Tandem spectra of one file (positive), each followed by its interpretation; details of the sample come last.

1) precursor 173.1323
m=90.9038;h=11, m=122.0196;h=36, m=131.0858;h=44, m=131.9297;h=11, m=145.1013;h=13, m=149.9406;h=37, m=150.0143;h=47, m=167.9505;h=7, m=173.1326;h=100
Losses from the precursor: C2H4 to 145.1013, C3H6 to 131.0858. Best ion formula, uncertain: C13H17+. Elutes at 5.3 min.

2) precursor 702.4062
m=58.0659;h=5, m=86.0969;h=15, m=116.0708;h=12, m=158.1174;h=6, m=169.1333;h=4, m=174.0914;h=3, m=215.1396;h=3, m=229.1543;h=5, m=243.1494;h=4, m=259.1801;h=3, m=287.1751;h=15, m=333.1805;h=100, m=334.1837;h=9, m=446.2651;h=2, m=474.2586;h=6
C36H56N5O9+; most likely C36H55N5O9 as [M+H]+. No structure assigned. A better scan would help confirm this. Estimated probability 0.71. Elutes at 5.4 min.

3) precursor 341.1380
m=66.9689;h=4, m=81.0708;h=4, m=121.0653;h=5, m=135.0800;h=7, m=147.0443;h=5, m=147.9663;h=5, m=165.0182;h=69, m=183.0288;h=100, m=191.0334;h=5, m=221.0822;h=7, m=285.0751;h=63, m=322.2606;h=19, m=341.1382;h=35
Losses from the precursor: C4H8 to 285.0751. Main product ions: 183.0288 C8H7O5+, 165.0182 C8H5O4+. Likely 6-Prenylnaringenin, CC(C)=CCc1c(O)cc2c(c1O)C(=O)CC(c1ccc(O)cc1)O2 or a close isomer (C20H20O5, [M+H]+). Likely class: Flavonoids. Estimated probability 0.88. Elutes at 5.3 min.
Candidates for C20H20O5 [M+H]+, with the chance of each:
8-Prenylnaringenin, CC(C)=CCc1c(O)cc(O)c2c1OC(c1ccc(O)cc1)CC2=O (0.30)
6-Prenylnaringenin, CC(C)=CCc1c(O)cc2c(c1O)C(=O)CC(c1ccc(O)cc1)O2 (0.21)
other (0.49)

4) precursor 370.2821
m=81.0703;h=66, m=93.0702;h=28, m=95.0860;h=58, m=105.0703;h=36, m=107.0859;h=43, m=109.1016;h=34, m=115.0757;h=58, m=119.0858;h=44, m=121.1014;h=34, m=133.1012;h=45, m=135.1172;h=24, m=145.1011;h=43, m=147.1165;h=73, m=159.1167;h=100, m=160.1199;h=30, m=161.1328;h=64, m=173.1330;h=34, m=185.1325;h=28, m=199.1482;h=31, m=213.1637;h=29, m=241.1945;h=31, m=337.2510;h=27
Best ion formula, uncertain: C25H37O2+. What was isolated is the M+1 isotope of that ion. Estimated probability 0.73. Elutes at 5.3 min.

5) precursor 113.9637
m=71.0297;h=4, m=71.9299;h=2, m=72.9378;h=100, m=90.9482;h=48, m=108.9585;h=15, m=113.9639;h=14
Reads as iron adduct ion (FeC2H4NO+). Estimated probability 0.97. Elutes at 5.4 min.

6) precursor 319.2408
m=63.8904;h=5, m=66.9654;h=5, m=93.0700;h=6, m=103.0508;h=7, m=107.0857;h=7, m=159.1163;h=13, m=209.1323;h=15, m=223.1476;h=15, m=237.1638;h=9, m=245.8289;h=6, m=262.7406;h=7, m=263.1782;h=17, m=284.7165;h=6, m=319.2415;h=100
Losses from the precursor: C4H8 to 263.1782. Best ion formula, uncertain: C24H31+. A better scan would help confirm this. Estimated probability 0.83. Elutes at 5.3 min.

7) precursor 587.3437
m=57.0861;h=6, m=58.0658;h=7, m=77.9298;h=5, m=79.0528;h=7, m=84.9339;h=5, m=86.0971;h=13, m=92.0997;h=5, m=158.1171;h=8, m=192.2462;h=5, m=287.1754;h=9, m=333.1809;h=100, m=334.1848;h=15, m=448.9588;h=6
By mass alone: 86.0971 C5H12N+, 58.0658 C3H8N+. Elutes at 5.4 min.

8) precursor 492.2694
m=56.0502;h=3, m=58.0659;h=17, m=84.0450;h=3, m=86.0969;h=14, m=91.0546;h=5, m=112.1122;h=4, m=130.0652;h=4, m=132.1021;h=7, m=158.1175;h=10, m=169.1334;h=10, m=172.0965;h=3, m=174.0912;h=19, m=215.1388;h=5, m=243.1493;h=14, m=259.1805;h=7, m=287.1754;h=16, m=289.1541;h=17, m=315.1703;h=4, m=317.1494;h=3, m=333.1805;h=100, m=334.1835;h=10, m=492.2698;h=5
Best ion formula, uncertain: C25H38N3O7+. Estimated probability 0.52. Elutes at 5.4 min.

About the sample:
Organism: Rattus norvegicus
Acquired on: Q Exactive
Study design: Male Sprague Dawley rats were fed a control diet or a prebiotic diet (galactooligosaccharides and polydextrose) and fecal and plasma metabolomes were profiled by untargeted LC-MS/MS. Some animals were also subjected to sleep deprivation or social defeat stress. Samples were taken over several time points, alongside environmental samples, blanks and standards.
Material: feces
Extract: methanol-water methanol-water (1:1)
Latitude and longitude as deposited: 42.06 N, 87.67 W
Method: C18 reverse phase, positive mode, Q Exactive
Strain: Sprague Dawley
Time: time point 1
Treatment: prebiotic diet (GOS and polydextrose)
Study: ONR Primary - Stool and Plasma
Keywords: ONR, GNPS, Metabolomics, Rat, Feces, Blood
